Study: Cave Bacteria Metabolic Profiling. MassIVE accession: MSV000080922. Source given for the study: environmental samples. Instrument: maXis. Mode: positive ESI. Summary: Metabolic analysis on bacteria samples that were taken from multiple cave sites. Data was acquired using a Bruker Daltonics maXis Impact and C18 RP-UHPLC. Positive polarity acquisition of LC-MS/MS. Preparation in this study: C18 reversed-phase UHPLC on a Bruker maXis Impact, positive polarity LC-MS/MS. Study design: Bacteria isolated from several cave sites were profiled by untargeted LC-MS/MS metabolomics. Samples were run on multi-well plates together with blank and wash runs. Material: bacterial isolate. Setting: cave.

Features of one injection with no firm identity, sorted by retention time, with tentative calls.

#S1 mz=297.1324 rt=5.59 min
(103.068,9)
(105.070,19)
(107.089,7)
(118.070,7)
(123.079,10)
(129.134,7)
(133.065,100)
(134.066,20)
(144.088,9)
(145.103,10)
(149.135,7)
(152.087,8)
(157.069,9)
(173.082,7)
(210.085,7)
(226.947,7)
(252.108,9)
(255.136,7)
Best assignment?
Ion formula probably C15H21O6+.
Peaks:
  m/z 173.082 C8H13O4+
  m/z 133.065 C9H9O+
  m/z 123.079 C8H11O+
  m/z 105.070 C8H9+

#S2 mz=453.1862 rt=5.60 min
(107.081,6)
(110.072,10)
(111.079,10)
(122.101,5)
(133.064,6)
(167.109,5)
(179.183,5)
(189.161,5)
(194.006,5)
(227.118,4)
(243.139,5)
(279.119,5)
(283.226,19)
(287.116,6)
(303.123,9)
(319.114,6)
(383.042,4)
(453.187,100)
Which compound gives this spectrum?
No confident formula. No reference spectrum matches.

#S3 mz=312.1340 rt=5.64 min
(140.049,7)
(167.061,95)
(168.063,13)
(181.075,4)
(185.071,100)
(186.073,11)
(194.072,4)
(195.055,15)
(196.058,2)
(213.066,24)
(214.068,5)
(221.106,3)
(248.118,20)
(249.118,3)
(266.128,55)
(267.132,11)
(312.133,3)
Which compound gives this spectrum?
Tentatively CC(C)C(NC(=O)c1cc2c(cn1)[nH]c1ccccc12)C(=O)O (C17H17N3O3, [M+H]+).
Structure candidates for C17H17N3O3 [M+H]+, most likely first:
  CC(C)C(NC(=O)c1cc2c(cn1)[nH]c1ccccc12)C(=O)O 58%
  CC(C)C(NC(=O)c1nccc2c1[nH]c1ccccc12)C(=O)O (in silico) 5%
  not listed 37%
Peaks:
  m/z 312.133 C17H18N3O3+ precursor
  m/z 266.128 C16H16N3O+ loss of CH2O2
  m/z 248.118 C16H14N3+ loss of CH2O2 + H2O
  m/z 213.066 C12H9N2O2+ loss of C5H9NO
  m/z 195.055 C12H7N2O+
  m/z 194.072 C12H8N3+
  m/z 185.071 C11H9N2O+
  m/z 181.075 C12H9N2+
  m/z 167.061 C11H7N2+
  m/z 140.049 C10H6N+

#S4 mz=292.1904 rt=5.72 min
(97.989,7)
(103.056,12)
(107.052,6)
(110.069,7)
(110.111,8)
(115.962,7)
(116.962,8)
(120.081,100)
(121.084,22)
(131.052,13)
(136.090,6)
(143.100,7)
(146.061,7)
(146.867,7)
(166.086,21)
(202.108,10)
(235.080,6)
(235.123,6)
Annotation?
Tentatively Phe-C8:0, CCCCCCCC(=O)NC(Cc1ccccc1)C(=O)O or a related isomer (C17H25NO3, [M+H]+). Likely class: Carboxylic acids and derivatives.
Structure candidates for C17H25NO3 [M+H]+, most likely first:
  Phe-C8:0, CCCCCCCC(=O)NC(Cc1ccccc1)C(=O)O 41%
  2-[(3-ethyl-4-methylpentanoyl)amino]-3-phenylpropanoic acid, CCC(CC(=O)NC(Cc1ccccc1)C(=O)O)C(C)C 3%
  not listed 56%
Peaks:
  m/z 166.086 C9H12NO2+
  m/z 146.061 C9H8NO+
  m/z 120.081 C8H10N+
  m/z 103.056 C8H7+
  m/z 97.989 C3NO3+

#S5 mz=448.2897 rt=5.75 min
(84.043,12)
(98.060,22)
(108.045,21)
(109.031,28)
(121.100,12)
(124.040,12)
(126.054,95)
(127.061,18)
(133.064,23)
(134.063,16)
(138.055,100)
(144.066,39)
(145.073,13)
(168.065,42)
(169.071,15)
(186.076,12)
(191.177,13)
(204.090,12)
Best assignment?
Ion formula probably C22H42NO8+.
Structure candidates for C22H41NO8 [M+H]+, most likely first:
  CC(=O)NC1C(O)OC(CO)C(O)C1OC(=O)CCCCCCCCCCCCCO 9%
  CCCCCCCCCCCC(O)CC(=O)OC1C(O)C(CO)OC(O)C1NC(C)=O 7%
  CCCCCCCCCCCC(O)CC(=O)NC1C(CC(=O)O)OC(CO)C(O)C1O 3%
  CCCCCCCCCCCC(O)CC(=O)OC1OC(CO)C(O)C(O)C1NC(C)=O 3%
  not listed 78%
Peaks:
  m/z 186.076 C8H12NO4+
  m/z 168.065 C8H10NO3+
  m/z 144.066 C6H10NO3+
  m/z 138.055 C7H8NO2+
  m/z 133.064 C9H9O+
  m/z 126.054 C6H8NO2+
  m/z 124.040 C6H6NO2+
  m/z 121.100 C9H13+
  m/z 108.045 C6H6NO+
  m/z 98.060 C5H8NO+

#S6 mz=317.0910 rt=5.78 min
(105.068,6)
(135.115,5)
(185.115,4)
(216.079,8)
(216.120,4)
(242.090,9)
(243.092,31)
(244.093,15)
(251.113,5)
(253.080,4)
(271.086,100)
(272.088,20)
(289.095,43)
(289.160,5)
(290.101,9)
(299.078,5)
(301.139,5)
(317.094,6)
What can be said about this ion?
Ion formula probably C17H14N2NaO3+. Another ion of the same compound would help confirm this.
Peaks:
  m/z 299.078 C17H12N2NaO2+ loss of H2O
  m/z 289.095 C16H14N2NaO2+ loss of CO
  m/z 271.086 C16H12N2NaO+ loss of CH2O2

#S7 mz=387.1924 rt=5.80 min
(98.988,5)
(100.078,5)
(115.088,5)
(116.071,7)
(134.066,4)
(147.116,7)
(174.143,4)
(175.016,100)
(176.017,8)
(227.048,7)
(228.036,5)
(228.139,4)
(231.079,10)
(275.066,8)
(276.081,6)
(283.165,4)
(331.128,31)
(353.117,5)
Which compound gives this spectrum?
Ion formula probably C19H32O6P+.
Structure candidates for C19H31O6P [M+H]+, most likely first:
  CC(C)(C)c1ccc(OP2(=O)OCC(CO)(CO)CO2)c(C(C)(C)C)c1 (in silico) 18%
  not listed 82%
Peaks:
  m/z 331.128 C15H24O6P+ loss of C4H8
  m/z 283.165 C12H28O5P+
  m/z 275.066 C11H16O6P+
  m/z 231.079 C10H16O4P+
  m/z 227.048 C10H12O4P+
  m/z 147.116 C11H15+

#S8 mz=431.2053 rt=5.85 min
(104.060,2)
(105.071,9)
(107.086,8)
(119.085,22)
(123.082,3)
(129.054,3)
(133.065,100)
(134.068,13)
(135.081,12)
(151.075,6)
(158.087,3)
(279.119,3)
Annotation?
Ion formula probably C24H31O7+. This scan alone may not settle the call.
Peaks:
  m/z 151.075 C9H11O2+
  m/z 135.081 C9H11O+
  m/z 133.065 C9H9O+
  m/z 119.085 C9H11+
  m/z 107.086 C8H11+
  m/z 105.071 C8H9+

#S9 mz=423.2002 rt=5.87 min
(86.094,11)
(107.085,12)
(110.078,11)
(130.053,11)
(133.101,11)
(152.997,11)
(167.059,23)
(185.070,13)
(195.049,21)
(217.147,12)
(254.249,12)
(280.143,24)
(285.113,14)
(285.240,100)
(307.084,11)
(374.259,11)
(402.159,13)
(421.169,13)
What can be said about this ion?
The ion is C23H27N4O4+. This scan alone may not settle the call. Some main peaks are unassigned, so the spectrum may be mixed.

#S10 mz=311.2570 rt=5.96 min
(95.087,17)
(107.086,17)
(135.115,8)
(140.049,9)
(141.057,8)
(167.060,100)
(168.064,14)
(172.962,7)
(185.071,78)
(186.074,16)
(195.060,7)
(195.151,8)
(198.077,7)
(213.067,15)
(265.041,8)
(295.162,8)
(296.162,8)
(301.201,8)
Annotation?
Ion formula probably C19H35O3+. Possibly formed in the source. Some main peaks are unassigned, so the spectrum may be mixed.

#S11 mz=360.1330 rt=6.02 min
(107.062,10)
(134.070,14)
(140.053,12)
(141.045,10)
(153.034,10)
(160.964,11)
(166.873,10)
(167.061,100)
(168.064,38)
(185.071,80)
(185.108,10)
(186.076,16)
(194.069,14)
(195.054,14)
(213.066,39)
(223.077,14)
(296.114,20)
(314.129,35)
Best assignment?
Tentatively O=C(NC(Cc1ccccc1)C(=O)O)c1nccc2c1[nH]c1ccccc12 (C21H17N3O3, [M+H]+). Likely class: Carboxylic acids and derivatives. This scan alone may not settle the call.
Structure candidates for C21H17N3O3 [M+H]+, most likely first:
  O=C(NC(Cc1ccccc1)C(=O)O)c1nccc2c1[nH]c1ccccc12 69%
  O=C(NC(Cc1ccccc1)C(=O)O)c1cc2c(cn1)[nH]c1ccccc12 6%
  not listed 25%
Peaks:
  m/z 314.129 C20H16N3O+ loss of CH2O2
  m/z 223.077 C15H11O2+
  m/z 213.066 C12H9N2O2+
  m/z 195.054 C12H7N2O+
  m/z 185.108 C12H13N2+
  m/z 185.071 C11H9N2O+
  m/z 167.061 C11H7N2+
  m/z 141.045 C9H5N2+
  m/z 134.070 C7H8N3+
  m/z 107.062 C6H7N2+

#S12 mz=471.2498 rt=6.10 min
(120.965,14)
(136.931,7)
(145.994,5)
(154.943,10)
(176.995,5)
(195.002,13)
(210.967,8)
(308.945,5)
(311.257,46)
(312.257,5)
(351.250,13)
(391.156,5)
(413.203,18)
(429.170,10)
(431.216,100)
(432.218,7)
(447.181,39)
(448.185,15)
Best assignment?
Ion formula probably C22H41NaO7P+. Another ion of the same compound would help confirm this.
Peaks:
  m/z 413.203 C19H35NaO6P+ loss of C3H6O
  m/z 195.002 C3H9NaO6P+

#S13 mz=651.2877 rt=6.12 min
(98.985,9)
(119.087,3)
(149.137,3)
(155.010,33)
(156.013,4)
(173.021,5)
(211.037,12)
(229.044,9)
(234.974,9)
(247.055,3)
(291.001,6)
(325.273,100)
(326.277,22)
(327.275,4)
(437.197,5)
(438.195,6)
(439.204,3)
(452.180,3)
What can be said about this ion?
Ion formula probably C26H53O14P2+.
Structure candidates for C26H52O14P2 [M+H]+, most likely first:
  CCCCCCCC=CCCCCCCCC(=O)OCC(O)COP(=O)(O)OCC(O)COP(=O)(O)OCC(O)CO (in silico) 15%
  not listed 85%
Peaks:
  m/z 325.273 C20H37O3+
  m/z 211.037 C6H12O6P+
  m/z 173.021 C3H10O6P+
  m/z 155.010 C3H8O5P+
  m/z 98.985 H4O4P+

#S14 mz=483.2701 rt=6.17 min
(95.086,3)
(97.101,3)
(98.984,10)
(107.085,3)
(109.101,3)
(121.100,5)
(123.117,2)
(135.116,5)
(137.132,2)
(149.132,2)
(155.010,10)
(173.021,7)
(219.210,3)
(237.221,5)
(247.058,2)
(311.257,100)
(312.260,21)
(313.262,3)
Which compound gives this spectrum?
A weak lead: LPG 16:1, C22H43O9P, [M+H]+.
Peaks:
  m/z 311.257 C19H35O3+
  m/z 237.221 C16H29O+
  m/z 173.021 C3H10O6P+
  m/z 155.010 C3H8O5P+
  m/z 135.116 C10H15+
  m/z 121.100 C9H13+
  m/z 98.984 H4O4P+

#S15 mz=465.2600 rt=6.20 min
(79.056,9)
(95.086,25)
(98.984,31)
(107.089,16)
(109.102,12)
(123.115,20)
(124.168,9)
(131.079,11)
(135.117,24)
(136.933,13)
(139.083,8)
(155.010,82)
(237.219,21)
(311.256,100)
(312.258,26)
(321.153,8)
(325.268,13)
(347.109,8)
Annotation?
A weak lead: LPG 16:1, C22H43O9P, [M+H-H2O]+.
Peaks:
  m/z 311.256 C19H35O3+
  m/z 237.219 C16H29O+
  m/z 155.010 C3H8O5P+
  m/z 135.117 C10H15+
  m/z 123.115 C9H15+
  m/z 109.102 C8H13+
  m/z 98.984 H4O4P+
  m/z 95.086 C7H11+

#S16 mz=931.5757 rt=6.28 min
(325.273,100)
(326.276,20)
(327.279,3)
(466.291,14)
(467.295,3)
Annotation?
Ion formula probably C44H89N2O14P2+. Likely class: Glycerophospholipids.

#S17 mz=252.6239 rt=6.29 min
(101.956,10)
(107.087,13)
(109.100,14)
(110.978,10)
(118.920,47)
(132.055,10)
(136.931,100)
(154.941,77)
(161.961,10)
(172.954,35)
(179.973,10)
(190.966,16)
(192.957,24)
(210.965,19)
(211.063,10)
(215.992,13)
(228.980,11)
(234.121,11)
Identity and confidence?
No confident formula. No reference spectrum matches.

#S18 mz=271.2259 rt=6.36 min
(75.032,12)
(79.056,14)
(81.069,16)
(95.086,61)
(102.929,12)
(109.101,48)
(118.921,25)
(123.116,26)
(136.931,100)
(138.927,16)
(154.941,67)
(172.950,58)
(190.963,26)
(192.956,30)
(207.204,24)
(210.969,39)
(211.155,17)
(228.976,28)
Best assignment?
Ion formula probably C16H31O3+. This scan alone may not settle the call. Some main peaks are unassigned, so the spectrum may be mixed.

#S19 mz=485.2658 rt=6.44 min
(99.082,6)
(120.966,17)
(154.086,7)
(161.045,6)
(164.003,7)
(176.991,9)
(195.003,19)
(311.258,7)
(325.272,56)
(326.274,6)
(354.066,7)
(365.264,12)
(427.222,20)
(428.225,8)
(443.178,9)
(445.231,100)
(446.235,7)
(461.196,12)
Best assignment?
Ion formula probably C23H43NaO7P+. Another ion of the same compound would help confirm this.
Peaks:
  m/z 195.003 C3H9NaO6P+
  m/z 176.991 C3H7NaO5P+
  m/z 99.082 C6H11O+

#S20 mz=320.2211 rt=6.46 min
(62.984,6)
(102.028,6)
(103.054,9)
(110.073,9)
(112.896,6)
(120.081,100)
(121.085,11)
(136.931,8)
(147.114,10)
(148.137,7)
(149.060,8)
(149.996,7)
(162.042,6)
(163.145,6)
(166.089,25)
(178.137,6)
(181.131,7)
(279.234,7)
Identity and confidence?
[M+H]+ of C19H29NO3; probably Phe-C10:0, CCCCCCCCCC(=O)NC(Cc1ccccc1)C(=O)O or a near isomer. Likely class: Carboxylic acids and derivatives.
Structure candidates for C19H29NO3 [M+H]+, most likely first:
  Phe-C10:0, CCCCCCCCCC(=O)NC(Cc1ccccc1)C(=O)O 43%
  2-(3,7-dimethyloctanoylamino)-3-phenylpropanoic acid, CC(C)CCCC(C)CC(=O)NC(Cc1ccccc1)C(=O)O 5%
  not listed 52%
Peaks:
  m/z 149.060 C9H9O2+
  m/z 120.081 C8H10N+
  m/z 103.054 C8H7+

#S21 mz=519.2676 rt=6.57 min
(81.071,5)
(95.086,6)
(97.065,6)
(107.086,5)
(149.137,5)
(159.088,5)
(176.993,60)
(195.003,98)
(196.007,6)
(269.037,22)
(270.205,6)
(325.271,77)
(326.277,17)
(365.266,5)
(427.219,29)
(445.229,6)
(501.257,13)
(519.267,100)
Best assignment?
C23H45NaO9P+; most likely C23H45O9P as [M+Na]+. No structure assigned. Likely class: Glycerophospholipids.
Peaks:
  m/z 519.267 C23H45NaO9P+ precursor
  m/z 501.257 C23H43NaO8P+ loss of H2O
  m/z 445.229 C20H39NaO7P+ loss of C3H6O2
  m/z 427.219 C20H37NaO6P+ loss of C3H8O3
  m/z 195.003 C3H9NaO6P+
  m/z 107.086 C8H11+
  m/z 97.065 C6H9O+
  m/z 95.086 C7H11+
  m/z 81.071 C6H9+

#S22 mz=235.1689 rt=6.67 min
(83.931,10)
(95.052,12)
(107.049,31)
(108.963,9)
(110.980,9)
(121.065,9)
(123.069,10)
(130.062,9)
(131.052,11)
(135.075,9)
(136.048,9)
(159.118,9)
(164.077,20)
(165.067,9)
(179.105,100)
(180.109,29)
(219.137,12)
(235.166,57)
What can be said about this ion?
Precursor loses C4H8 to 179.105. Tentative formulas, best first: C15H23O2+ 0.34. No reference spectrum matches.

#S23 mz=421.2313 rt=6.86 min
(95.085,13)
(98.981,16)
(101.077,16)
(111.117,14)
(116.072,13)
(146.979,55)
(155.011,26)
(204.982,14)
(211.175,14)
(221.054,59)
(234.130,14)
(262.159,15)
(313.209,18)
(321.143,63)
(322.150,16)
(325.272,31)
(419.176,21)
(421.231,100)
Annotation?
Tentatively Tri(butoxyethyl)phosphate, CCCCOCCOP(=O)(OCCOCCCC)OCCOCCCC (C18H39O7P, [M+Na]+). Likely class: Organic phosphoric acids and derivatives.
Structure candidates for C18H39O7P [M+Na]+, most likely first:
  Tri(butoxyethyl)phosphate, CCCCOCCOP(=O)(OCCOCCCC)OCCOCCCC 68%
  tris[1-(2-methylpropoxy)ethyl] phosphate, CC(C)COC(C)OP(=O)(OC(C)OCC(C)C)OC(C)OCC(C)C 4%
  not listed 28%
Peaks:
  m/z 421.231 C18H39NaO7P+ precursor
  m/z 325.272 C18H38NaO3+ loss of HO4P
  m/z 321.143 C12H27NaO6P+
  m/z 111.117 C8H15+

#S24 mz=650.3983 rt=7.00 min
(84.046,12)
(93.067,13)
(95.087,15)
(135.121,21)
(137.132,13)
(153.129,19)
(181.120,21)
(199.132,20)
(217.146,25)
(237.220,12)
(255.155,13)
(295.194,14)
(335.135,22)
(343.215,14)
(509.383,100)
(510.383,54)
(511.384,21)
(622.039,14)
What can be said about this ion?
Ion formula probably C32H61NO10P+.
Peaks:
  m/z 510.383 C29H52NO6+
  m/z 509.383 C30H53O6+
  m/z 237.220 C16H29O+
  m/z 199.132 C11H19O3+
  m/z 153.129 C10H17O+
  m/z 137.132 C10H17+
  m/z 95.087 C7H11+
  m/z 84.046 C4H6NO+

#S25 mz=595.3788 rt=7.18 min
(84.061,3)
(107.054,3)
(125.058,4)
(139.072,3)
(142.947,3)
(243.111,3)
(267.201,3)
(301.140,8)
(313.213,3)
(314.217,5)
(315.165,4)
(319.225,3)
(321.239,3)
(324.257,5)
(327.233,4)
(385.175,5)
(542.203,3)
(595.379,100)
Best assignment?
Ion formula probably C31H56NaO9+. Another ion of the same compound would help confirm this.
